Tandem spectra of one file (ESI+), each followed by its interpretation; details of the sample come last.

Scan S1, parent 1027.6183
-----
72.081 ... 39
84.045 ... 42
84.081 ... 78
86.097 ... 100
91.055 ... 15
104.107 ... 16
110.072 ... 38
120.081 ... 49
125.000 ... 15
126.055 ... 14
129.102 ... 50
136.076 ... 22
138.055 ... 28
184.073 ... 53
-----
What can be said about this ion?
Low-mass fragments fit 136.076 C8H10NO+, 120.081 C8H10N+, 110.072 C5H8N3+, 104.107 C5H14NO+, 91.055 C7H7+, 86.097 C5H12N+, 84.081 C5H10N+, 84.045 C4H6NO+, 72.081 C4H10N+. Observed at 5.8 min.

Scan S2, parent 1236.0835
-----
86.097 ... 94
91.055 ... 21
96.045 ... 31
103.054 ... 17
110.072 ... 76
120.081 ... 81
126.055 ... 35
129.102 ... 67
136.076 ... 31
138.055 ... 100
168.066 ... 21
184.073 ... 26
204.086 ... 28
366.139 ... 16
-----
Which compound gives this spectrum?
Low-mass fragments fit 126.055 C6H8NO2+, 120.081 C8H10N+, 110.072 C5H8N3+, 103.054 C8H7+, 96.045 C5H6NO+, 91.055 C7H7+, 86.097 C5H12N+. Observed at 5.8 min.

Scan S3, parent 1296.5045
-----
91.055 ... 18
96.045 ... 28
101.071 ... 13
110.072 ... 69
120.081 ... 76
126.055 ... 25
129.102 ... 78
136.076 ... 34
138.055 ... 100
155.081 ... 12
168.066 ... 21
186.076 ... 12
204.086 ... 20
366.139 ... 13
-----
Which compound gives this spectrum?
Low-mass fragments fit 136.076 C8H10NO+, 129.102 C6H13N2O+, 126.055 C6H8NO2+, 120.081 C8H10N+, 110.072 C5H8N3+, 101.071 C4H9N2O+, 96.045 C5H6NO+, 91.055 C7H7+. Observed at 5.9 min.

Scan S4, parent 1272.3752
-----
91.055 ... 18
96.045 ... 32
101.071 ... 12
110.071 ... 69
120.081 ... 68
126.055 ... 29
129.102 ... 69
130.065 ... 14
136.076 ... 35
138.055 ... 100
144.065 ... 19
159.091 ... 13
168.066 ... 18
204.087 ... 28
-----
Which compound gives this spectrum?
Low-mass fragments fit 168.066 C8H10NO3+, 130.065 C9H8N+, 129.102 C6H13N2O+, 126.055 C6H8NO2+, 120.081 C8H10N+, 110.071 C5H8N3+, 101.071 C4H9N2O+, 96.045 C5H6NO+, 91.055 C7H7+. Observed at 5.9 min.

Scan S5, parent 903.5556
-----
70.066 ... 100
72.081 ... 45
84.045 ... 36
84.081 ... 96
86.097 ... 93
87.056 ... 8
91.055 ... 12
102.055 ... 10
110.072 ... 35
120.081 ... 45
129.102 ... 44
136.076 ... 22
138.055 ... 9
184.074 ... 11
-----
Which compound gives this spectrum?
Low-mass fragments fit 138.055 C7H8NO2+, 136.076 C8H10NO+, 129.102 C6H13N2O+, 120.081 C8H10N+, 110.072 C5H8N3+, 102.055 C4H8NO2+, 91.055 C7H7+, 87.056 C3H7N2O+, 86.097 C5H12N+, 84.081 C5H10N+, 84.045 C4H6NO+, 72.081 C4H10N+, 70.066 C4H8N+. Observed at 5.9 min.

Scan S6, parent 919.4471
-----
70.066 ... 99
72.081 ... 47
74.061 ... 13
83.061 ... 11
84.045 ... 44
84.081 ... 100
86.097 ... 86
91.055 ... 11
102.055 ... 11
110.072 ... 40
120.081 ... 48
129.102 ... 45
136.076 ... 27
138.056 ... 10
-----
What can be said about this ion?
Low-mass fragments fit 138.056 C7H8NO2+, 136.076 C8H10NO+, 120.081 C8H10N+, 110.072 C5H8N3+, 102.055 C4H8NO2+, 91.055 C7H7+, 86.097 C5H12N+, 84.081 C5H10N+, 84.045 C4H6NO+, 83.061 C4H7N2+, 74.061 C3H8NO+, 72.081 C4H10N+, 70.066 C4H8N+. Observed at 6.0 min.

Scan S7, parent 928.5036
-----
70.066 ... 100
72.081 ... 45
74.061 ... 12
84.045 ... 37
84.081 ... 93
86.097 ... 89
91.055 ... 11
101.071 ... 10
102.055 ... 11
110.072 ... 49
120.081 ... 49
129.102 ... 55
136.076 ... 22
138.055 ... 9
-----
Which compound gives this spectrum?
Low-mass fragments fit 138.055 C7H8NO2+, 136.076 C8H10NO+, 129.102 C6H13N2O+, 120.081 C8H10N+, 110.072 C5H8N3+, 102.055 C4H8NO2+, 101.071 C4H9N2O+, 91.055 C7H7+, 86.097 C5H12N+, 84.081 C5H10N+, 84.045 C4H6NO+, 74.061 C3H8NO+, 72.081 C4H10N+, 70.066 C4H8N+. Observed at 6.0 min.

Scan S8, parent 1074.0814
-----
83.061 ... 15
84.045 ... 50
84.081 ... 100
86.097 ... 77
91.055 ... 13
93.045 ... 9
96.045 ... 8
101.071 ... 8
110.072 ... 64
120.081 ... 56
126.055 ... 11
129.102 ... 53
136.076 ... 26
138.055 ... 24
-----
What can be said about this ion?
Low-mass fragments fit 138.055 C7H8NO2+, 136.076 C8H10NO+, 129.102 C6H13N2O+, 120.081 C8H10N+, 110.072 C5H8N3+, 101.071 C4H9N2O+, 96.045 C5H6NO+, 93.045 C5H5N2+, 91.055 C7H7+, 86.097 C5H12N+, 84.081 C5H10N+, 84.045 C4H6NO+, 83.061 C4H7N2+. Observed at 6.0 min.

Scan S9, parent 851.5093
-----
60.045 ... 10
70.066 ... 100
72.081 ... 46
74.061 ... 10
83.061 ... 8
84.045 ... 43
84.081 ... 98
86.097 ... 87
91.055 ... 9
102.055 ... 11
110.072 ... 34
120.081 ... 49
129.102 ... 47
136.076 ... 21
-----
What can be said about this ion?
Low-mass fragments fit 136.076 C8H10NO+, 129.102 C6H13N2O+, 120.081 C8H10N+, 110.072 C5H8N3+, 102.055 C4H8NO2+, 91.055 C7H7+, 86.097 C5H12N+, 84.081 C5H10N+, 84.045 C4H6NO+, 83.061 C4H7N2+, 74.061 C3H8NO+, 72.081 C4H10N+, 70.066 C4H8N+, 60.045 C2H6NO+. Observed at 6.0 min.

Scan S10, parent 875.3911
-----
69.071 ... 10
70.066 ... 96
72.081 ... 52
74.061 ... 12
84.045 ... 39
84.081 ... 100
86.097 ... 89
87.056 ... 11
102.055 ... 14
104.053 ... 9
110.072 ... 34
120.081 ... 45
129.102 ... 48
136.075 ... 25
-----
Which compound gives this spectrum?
Low-mass fragments fit 129.102 C6H13N2O+, 120.081 C8H10N+, 110.072 C5H8N3+, 102.055 C4H8NO2+, 87.056 C3H7N2O+, 86.097 C5H12N+, 84.081 C5H10N+, 84.045 C4H6NO+, 74.061 C3H8NO+, 72.081 C4H10N+, 70.066 C4H8N+, 69.071 C5H9+. Observed at 6.0 min.

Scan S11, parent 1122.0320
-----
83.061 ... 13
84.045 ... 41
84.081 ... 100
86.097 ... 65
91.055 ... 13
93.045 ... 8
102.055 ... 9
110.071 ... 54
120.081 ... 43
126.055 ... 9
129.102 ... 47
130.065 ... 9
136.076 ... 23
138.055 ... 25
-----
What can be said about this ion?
Low-mass fragments fit 136.076 C8H10NO+, 130.065 C9H8N+, 120.081 C8H10N+, 110.071 C5H8N3+, 102.055 C4H8NO2+, 93.045 C5H5N2+, 91.055 C7H7+, 86.097 C5H12N+, 84.081 C5H10N+, 84.045 C4H6NO+, 83.061 C4H7N2+. Observed at 6.1 min.

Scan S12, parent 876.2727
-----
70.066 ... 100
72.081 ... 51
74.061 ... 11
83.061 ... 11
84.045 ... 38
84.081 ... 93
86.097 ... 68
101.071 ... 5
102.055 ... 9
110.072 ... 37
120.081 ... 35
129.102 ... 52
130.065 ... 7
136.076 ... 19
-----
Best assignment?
Low-mass fragments fit 130.065 C9H8N+, 129.102 C6H13N2O+, 120.081 C8H10N+, 110.072 C5H8N3+, 102.055 C4H8NO2+, 86.097 C5H12N+, 84.081 C5H10N+, 84.045 C4H6NO+, 83.061 C4H7N2+, 74.061 C3H8NO+, 72.081 C4H10N+, 70.066 C4H8N+. Observed at 6.1 min.

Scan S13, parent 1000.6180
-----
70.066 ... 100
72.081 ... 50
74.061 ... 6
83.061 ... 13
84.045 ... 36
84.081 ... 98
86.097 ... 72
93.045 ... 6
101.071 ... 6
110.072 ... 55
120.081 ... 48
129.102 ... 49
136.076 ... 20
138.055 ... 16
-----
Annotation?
Low-mass fragments fit 129.102 C6H13N2O+, 120.081 C8H10N+, 110.072 C5H8N3+, 101.071 C4H9N2O+, 93.045 C5H5N2+, 86.097 C5H12N+, 84.081 C5H10N+, 84.045 C4H6NO+, 83.061 C4H7N2+, 74.061 C3H8NO+, 72.081 C4H10N+, 70.066 C4H8N+. Observed at 6.1 min.

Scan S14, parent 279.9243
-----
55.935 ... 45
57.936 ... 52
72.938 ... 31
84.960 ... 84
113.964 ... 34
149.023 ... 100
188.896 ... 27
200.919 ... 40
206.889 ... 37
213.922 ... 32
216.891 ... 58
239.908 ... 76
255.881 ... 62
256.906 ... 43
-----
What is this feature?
Reads as inorganic or metal-containing ion. Confidence 0.80. Observed at 6.3 min.

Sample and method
Source: Mus musculus
MS platform: Q Exactive
Preparation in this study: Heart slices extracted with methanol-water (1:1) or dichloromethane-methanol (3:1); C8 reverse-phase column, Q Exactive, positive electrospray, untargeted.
Extract: methanol-water (1:1)
Material: heart slices
Latitude and longitude as deposited: 35.19 N, 97.44 W
Method: C8 column, positive mode, Q Exactive
Project: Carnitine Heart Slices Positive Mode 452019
